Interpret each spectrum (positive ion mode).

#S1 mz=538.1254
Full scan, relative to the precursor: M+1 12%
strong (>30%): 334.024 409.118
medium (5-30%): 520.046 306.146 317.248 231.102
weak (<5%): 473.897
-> Candidate ion formulas, none certain: C21H29KN3O9S+ (score 0.10, explains 60%). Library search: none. It comes off at 26.6 min. CE 35.

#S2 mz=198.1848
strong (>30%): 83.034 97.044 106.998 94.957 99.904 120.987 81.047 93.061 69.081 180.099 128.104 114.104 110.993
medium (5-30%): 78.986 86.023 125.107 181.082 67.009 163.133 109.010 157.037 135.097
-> Small ions: 125.107 C7H13N2+. No confident formula. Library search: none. It comes off at 27.2 min. CE 35.

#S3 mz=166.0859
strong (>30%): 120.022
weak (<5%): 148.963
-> Ion formula probably C9H12NO2+. Much of the strong signal is not assigned to this ion. It comes off at 28.4 min. CE 35.

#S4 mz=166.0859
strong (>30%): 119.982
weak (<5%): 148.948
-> Ion formula probably C9H12NO2+. A better scan would help confirm this. Much of the strong signal is not assigned to this ion. The spectrum may be mixed. It comes off at 28.4 min. CE 35.

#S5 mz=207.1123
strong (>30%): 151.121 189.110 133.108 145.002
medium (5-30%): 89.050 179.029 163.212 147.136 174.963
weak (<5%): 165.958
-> Ion formula probably C11H15N2O2+. A better scan would help confirm this. Much of the strong signal is not assigned to this ion. The spectrum may be mixed. It comes off at 28.9 min. CE 35.

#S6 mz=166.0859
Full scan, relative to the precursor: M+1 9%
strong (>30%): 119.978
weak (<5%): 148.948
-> Ion formula probably C9H12NO2+. A better scan would help confirm this. Much of the strong signal is not assigned to this ion. It comes off at 29.0 min. CE 35.

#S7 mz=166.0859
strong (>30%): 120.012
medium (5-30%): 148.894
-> Ion formula probably C9H12NO2+. A better scan would help confirm this. Much of the strong signal is not assigned to this ion. The spectrum may be mixed. It comes off at 29.0 min. CE 35.

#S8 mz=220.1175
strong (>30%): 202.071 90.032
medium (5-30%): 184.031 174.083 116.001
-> Ion formula probably C9H18NO5+. A better scan would help confirm this. Much of the strong signal is not assigned to this ion. The spectrum may be mixed. It comes off at 29.5 min. CE 35.

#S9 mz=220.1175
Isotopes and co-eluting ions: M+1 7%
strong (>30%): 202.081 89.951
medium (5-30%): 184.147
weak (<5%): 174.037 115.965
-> Ion formula probably C9H18NO5+. Much of the strong signal is not assigned to this ion. It comes off at 30.1 min. CE 35.

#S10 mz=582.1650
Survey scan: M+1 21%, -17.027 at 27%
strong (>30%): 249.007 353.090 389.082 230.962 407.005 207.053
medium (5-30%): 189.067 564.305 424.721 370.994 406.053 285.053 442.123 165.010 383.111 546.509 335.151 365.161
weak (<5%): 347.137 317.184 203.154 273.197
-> No confident formula. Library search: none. It comes off at 30.9 min. CE 35.

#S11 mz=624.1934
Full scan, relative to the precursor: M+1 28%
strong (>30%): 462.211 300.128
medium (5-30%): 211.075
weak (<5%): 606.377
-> Candidate ion formulas, none certain: C28H34NO15+ (score 0.56, explains 55%). If right, neutral C28H30O15, [M+NH4]+. If C28H34NO15+: fragments: 462.211 C24H32NO8+, 300.128 C10H22NO9+, 211.075 C14H11O2+. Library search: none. It comes off at 31.4 min. CE 35.

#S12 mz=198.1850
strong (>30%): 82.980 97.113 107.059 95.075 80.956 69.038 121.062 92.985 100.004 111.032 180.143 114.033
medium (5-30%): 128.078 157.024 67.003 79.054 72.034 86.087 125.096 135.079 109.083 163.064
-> Ion formula probably C12H24NO+. Much of the strong signal is not assigned to this ion. It comes off at 32.2 min. CE 35.

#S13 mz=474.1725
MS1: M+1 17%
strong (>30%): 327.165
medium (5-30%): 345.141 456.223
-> Candidate ion formulas, none certain: C22H29NNaO9+ (score 0.12, explains 61%). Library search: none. It comes off at 32.2 min. CE 35.

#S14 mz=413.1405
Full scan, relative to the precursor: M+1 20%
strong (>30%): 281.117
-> Ion formula probably C15H21N6O8+. A better scan would help confirm this. It comes off at 32.4 min. CE 35.

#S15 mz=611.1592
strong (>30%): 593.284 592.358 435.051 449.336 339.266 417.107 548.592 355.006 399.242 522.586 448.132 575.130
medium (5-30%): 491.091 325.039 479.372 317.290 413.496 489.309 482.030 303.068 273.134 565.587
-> Ion formula probably C27H31O16+. A better scan would help confirm this. Much of the strong signal is not assigned to this ion. The spectrum may be mixed. It comes off at 32.8 min. CE 35.

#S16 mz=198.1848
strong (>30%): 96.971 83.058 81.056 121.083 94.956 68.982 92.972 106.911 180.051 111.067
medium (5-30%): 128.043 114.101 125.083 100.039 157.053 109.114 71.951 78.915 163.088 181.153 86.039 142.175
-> Ion formula probably C12H24NO+. Much of the strong signal is not assigned to this ion. The spectrum may be mixed. It comes off at 32.8 min. CE 35.

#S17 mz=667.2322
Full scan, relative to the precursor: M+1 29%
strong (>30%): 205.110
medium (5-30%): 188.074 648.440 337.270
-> Candidate ion formulas, none certain: C34H39N2O10S+ (score 0.17, explains 58%). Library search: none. It comes off at 33.3 min. CE 35.

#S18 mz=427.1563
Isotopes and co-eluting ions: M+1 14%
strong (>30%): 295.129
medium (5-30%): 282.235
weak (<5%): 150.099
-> Ion formula probably C18H28NaO10+. A better scan would help confirm this. It comes off at 35.3 min. CE 35.

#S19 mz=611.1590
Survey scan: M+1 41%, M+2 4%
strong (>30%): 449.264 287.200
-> The ion is C27H31O16+. A better scan would help confirm this. Much of the strong signal is not assigned to this ion. It comes off at 36.0 min. CE 35.

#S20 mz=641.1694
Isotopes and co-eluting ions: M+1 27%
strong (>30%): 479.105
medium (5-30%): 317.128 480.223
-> Ion formula probably C28H33O17+. A better scan would help confirm this. Estimated probability 0.75. It comes off at 36.4 min. CE 35.
Assigned peaks: 479.105 C18H23O15+

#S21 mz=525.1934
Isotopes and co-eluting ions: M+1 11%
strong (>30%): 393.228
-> Ion formula probably C23H34NaO12+. Estimated probability 0.58. It comes off at 36.6 min. CE 35.

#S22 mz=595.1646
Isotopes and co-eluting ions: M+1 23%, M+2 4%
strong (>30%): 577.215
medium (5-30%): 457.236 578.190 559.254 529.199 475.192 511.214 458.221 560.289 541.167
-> Ion formula probably C27H31O15+. A better scan would help confirm this. Much of the strong signal is not assigned to this ion. It comes off at 36.6 min. CE 35.

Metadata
Listed for the study as a whole: Petroselinum crispum, blank sample
Instrument: LTQ-FT (Thermo Fisher Scientific)
Sample metadata: cultivar: Paramount; treatment: cultivation shelf grown; organism: Petroselinum crispum; tissue: root
Dataset: LC-MS analysis of parsley
Accession: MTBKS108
